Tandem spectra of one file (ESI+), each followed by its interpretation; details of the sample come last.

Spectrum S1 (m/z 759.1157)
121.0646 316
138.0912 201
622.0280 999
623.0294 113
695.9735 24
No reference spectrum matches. Formula: undetermined. Small ions: 138.0912 C8H12NO+, 121.0646 C8H9O+. It comes off at 0.5 min.

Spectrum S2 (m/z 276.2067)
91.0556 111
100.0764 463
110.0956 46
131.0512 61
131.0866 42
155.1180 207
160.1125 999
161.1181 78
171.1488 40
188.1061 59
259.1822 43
C16H26N3O+; most likely C16H25N3O as [M+H]+. No structure assigned. It comes off at 0.9 min.

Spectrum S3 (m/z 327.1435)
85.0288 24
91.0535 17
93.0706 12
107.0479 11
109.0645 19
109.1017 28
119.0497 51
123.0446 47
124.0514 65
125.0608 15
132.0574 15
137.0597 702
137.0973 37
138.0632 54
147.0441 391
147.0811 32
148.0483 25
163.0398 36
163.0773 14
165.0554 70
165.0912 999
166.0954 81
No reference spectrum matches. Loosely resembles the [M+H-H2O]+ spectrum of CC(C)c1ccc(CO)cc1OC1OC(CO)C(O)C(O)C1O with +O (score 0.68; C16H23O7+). Formula: undetermined. Precursor loses C6H10O5 to 165.0912. Small ions: 165.0912 C10H13O2+. It comes off at 2.7 min.

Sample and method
Source given for the study: food metagenome
MS platform: maXis
Preparation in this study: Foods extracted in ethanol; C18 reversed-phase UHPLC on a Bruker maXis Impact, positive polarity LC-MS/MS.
Dose: 10x dilution
Extract: ethanol
Material: food
Method: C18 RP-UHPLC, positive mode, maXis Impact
Dataset: FOOD Project - Plate 1
